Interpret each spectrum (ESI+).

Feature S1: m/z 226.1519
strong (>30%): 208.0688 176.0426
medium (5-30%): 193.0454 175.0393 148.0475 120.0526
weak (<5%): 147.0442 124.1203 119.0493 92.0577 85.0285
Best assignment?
The ion is C13H21O3+. The selected precursor is its M+1 isotope peak. The spectrum may be mixed. Retention 3.4 min. Collision energy 30.

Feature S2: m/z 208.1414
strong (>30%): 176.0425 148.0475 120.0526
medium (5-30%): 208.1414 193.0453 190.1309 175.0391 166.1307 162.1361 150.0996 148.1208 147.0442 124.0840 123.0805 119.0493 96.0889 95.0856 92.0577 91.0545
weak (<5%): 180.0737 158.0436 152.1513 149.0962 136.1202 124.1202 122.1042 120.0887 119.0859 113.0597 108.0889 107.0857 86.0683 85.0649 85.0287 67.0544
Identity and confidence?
Precursor loses H2O to 190.1309. Best ion formula, uncertain: C13H19O2+. The selected precursor is its M+1 isotope peak. Retention 3.4 min. Collision energy 30.

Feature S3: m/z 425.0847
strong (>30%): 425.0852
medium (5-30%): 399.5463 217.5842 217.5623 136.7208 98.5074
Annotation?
The ion is C17H22KO10+. This ion alone may not settle the call. Retention 3.4 min. Collision energy 30.

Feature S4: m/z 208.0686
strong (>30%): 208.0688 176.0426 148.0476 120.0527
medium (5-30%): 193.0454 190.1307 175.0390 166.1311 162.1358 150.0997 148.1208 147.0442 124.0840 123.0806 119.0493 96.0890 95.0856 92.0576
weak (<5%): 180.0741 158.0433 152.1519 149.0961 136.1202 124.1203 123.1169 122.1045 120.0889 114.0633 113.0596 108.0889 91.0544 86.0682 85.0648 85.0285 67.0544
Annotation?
Precursor loses CH4O to 176.0426, C2H4O2 to 148.0476. The ion is C11H11O4+. The selected precursor is its M+1 isotope peak. The spectrum may be mixed. Retention 3.4 min. Collision energy 30.

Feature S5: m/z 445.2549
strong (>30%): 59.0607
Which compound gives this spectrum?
The ion is C21H37N2O8+. This ion alone may not settle the call. Estimated probability 0.91. Retention 3.4 min. Collision energy 30.

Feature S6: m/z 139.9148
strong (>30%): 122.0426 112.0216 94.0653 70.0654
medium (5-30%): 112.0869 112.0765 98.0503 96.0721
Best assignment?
No confident match or formula. Retention 3.5 min. Collision energy 30.

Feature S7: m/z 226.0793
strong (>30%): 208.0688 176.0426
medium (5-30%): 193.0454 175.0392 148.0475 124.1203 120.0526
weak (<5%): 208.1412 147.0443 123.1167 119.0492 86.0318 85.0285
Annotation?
Precursor loses H2O to 208.0688. The ion is C11H13O5+. The selected precursor is its M+1 isotope peak. Retention 3.5 min. Collision energy 30.

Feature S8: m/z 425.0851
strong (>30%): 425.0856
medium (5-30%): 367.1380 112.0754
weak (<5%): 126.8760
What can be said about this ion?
The ion is C17H22KO10+. This ion alone may not settle the call. The spectrum may be mixed. Retention 3.5 min. Collision energy 30.

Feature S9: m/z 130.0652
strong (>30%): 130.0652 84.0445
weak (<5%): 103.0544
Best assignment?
Best ion formula, uncertain: C9H8N+. This scan alone may not settle the call. The spectrum may be mixed. Retention 3.5 min. Collision energy 30.

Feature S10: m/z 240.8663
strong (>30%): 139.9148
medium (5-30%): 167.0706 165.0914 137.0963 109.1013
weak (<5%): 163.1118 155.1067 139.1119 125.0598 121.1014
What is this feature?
Unassigned. Retention 3.6 min. Collision energy 30.

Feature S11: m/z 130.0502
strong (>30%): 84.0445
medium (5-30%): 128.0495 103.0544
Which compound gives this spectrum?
Precursor loses CH2O2 to 84.0445. Ion C5H8NO3+, likely [M+H]+ of C5H7NO3; structure open. Estimated probability 0.71. The spectrum may be mixed. Retention 3.6 min. Collision energy 30.
Structure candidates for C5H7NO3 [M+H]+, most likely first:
0.25 Pyroglutamic acid, O=C1CCC(C(=O)O)N1
0.75 not listed

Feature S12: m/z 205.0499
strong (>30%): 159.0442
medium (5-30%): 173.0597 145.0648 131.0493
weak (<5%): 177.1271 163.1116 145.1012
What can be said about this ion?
Precursor loses CH2O2 to 159.0442. Main product ions: 159.0442 C10H7O2+, 131.0493 C9H7O+. [M+H]+ of C11H8O4; best candidate, uncertain: 2-(2-oxochromen-8-yl)acetic acid, O=C(O)Cc1cccc2ccc(=O)oc12. Estimated probability 0.56. Retention 3.6 min. Collision energy 30.
Structure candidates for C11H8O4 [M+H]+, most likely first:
0.56 2-(2-oxochromen-8-yl)acetic acid, O=C(O)Cc1cccc2ccc(=O)oc12
0.04 2-(1-oxoisochromen-3-yl)acetic acid, O=C(O)Cc1cc2ccccc2c(=O)o1
0.04 2-(2-oxochromen-3-yl)acetic acid, O=C(O)Cc1cc2ccccc2oc1=O
0.36 not listed

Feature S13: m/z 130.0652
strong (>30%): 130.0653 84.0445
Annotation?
Best ion formula, uncertain: C9H8N+. This scan alone may not settle the call. Some main peaks are unassigned, so the spectrum may be mixed. The spectrum may be mixed. Retention 3.6 min. Collision energy 30.

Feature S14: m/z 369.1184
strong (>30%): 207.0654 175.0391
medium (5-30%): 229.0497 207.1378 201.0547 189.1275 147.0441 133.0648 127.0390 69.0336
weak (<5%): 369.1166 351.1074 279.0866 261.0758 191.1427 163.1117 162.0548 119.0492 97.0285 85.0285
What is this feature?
Precursor loses C6H10O5 to 207.0654. Fragments: 207.1378 C13H19O2+, 207.0654 C11H11O4+, 189.1275 C13H17O+, 175.0391 C10H7O3+, 147.0441 C9H7O2+, 69.0336 C4H5O+. [M+H-H2O]+ of C17H22O10; a weak lead is Sinapoylhexoside, COc1cc(C=CC(=O)OC2OC(CO)C(O)C(O)C2O)cc(OC)c1O or something close to it. Likely class: Cinnamic acids and derivatives. Estimated probability 0.64. Retention 3.6 min. Collision energy 30.
Structure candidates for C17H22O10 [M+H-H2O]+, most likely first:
0.28 Sinapoylhexoside, COc1cc(C=CC(=O)OC2OC(CO)C(O)C(O)C2O)cc(OC)c1O
0.07 COc1cc(C=CC(=O)OC(C=O)C(O)C(O)C(O)CO)cc(OC)c1O
0.03 COc1cc(C=CC(=O)OC2C(O)OC(CO)C(O)C2O)cc(OC)c1O (in silico)
0.62 not listed

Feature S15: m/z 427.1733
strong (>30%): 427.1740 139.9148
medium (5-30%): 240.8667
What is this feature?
The ion is C19H32KO8+. This ion alone may not settle the call. Some main peaks are unassigned, so the spectrum may be mixed. Retention 3.6 min. Collision energy 30.

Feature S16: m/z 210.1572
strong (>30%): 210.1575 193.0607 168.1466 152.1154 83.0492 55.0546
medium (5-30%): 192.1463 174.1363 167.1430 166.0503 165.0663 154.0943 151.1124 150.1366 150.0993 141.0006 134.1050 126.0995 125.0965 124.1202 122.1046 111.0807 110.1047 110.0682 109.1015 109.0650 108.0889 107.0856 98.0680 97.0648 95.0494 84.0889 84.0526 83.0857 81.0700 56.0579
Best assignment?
Precursor loses H2O to 192.1463, 2 H2O to 174.1363, C2H2O to 168.1466, C4H8 to 154.0943. The ion is C13H21O2+. The selected precursor is its M+1 isotope peak. Retention 3.6 min. Collision energy 30.

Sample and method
Sample origin: Arabidopsis thaliana
Instrument: Thermo Q Exactive HF hybrid Orbitrap
Material: plant tissue
Method: HILIC amide, positive mode
Title: Arabidopsis Nit1 knockout metabolomics
